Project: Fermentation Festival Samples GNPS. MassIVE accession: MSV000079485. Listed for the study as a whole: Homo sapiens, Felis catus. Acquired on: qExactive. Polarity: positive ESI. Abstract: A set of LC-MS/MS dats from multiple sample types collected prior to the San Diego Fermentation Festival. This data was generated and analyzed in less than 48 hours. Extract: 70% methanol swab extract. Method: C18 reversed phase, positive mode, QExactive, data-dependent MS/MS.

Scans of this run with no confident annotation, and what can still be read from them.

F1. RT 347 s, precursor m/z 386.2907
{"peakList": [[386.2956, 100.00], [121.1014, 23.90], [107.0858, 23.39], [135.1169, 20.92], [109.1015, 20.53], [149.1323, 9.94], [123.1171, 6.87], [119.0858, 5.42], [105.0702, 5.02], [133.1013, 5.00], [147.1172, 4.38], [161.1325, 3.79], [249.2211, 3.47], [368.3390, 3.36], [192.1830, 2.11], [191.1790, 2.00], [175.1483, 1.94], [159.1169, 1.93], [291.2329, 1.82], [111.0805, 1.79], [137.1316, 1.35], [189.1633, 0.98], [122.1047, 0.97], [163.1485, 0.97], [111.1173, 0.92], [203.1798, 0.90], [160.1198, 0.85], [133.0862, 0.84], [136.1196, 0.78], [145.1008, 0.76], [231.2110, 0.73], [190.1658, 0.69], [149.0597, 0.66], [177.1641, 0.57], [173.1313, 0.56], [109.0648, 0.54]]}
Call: By mass alone: 161.1325 C12H17+, 159.1169 C12H15+, 149.1323 C11H17+, 147.1172 C11H15+, 135.1169 C10H15+, 133.1013 C10H13+, 123.1171 C9H15+, 119.0858 C9H11+, 111.0805 C7H11O+, 109.1015 C8H13+, 107.0858 C8H11+, 105.0702 C8H9+.

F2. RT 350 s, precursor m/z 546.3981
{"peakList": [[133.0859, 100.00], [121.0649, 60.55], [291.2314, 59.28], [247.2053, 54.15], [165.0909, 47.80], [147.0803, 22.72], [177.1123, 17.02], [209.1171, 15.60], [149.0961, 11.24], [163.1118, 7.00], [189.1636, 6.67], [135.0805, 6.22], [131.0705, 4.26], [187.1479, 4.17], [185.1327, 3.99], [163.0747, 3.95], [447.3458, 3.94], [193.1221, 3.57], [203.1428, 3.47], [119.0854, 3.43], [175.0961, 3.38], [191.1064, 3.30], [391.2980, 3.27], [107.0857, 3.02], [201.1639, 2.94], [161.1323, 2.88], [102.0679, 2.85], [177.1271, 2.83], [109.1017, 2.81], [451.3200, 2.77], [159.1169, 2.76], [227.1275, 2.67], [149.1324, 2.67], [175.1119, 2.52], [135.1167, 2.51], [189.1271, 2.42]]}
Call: By mass alone: 163.1118 C11H15O+, 149.0961 C10H13O+, 135.0805 C9H11O+, 133.0859 C6H13O3+, 121.0649 C8H9O+.

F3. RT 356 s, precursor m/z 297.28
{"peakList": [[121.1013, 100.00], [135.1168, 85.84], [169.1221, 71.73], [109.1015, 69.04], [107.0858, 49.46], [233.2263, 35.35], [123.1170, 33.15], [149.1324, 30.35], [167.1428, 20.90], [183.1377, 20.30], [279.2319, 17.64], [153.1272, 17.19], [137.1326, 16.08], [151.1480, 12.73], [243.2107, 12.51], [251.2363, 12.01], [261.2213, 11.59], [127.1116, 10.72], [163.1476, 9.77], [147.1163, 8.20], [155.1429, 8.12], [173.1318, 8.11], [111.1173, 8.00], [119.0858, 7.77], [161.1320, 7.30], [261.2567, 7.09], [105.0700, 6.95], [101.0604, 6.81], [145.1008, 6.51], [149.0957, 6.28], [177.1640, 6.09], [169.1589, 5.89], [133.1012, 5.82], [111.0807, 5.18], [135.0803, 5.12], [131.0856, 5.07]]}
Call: By mass alone: 169.1589 C11H21O+, 169.1221 C10H17O2+, 167.1428 C11H19O+, 155.1429 C10H19O+, 153.1272 C10H17O+, 151.1480 C11H19+, 137.1326 C10H17+, 127.1116 C8H15O+, 123.1170 C9H15+, 111.1173 C8H15+, 111.0807 C7H11O+, 109.1015 C8H13+.

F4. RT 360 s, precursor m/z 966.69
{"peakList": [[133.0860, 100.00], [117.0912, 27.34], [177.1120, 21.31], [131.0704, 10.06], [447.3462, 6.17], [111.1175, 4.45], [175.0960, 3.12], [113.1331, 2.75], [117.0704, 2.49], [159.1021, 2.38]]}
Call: By mass alone: 133.0860 C6H13O3+, 131.0704 C6H11O3+, 117.0912 C6H13O2+.

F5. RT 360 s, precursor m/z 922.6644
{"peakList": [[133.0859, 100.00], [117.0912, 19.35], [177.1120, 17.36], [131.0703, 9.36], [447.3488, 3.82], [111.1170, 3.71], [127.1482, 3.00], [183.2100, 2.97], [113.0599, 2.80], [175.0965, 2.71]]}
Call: By mass alone: 133.0859 C6H13O3+, 131.0703 C6H11O3+, 117.0912 C6H13O2+.

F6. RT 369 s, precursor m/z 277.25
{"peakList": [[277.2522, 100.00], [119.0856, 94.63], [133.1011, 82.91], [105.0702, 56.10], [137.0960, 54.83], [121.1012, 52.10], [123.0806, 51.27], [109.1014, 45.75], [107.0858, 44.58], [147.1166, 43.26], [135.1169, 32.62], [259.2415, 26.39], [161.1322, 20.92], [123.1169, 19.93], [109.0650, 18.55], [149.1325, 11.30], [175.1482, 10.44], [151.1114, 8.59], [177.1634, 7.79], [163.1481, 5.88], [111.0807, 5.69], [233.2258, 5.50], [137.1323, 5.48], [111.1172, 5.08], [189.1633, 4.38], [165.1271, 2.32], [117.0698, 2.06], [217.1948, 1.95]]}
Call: By mass alone: 111.1172 C8H15+.

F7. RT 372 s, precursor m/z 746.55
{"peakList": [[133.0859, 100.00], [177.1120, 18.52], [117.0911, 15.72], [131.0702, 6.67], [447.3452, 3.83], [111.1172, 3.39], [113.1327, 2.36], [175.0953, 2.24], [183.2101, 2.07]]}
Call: By mass alone: 133.0859 C6H13O3+, 131.0702 C6H11O3+, 117.0911 C6H13O2+.

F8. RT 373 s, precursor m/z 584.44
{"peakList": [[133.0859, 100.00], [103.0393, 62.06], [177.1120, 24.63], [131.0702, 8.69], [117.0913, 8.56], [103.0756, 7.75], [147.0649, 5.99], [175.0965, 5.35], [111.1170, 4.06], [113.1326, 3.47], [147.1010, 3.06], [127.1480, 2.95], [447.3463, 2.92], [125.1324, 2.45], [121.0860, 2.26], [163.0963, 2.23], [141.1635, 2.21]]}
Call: By mass alone: 133.0859 C6H13O3+, 131.0702 C6H11O3+, 117.0913 C6H13O2+, 103.0756 C5H11O2+, 103.0393 C4H7O3+.
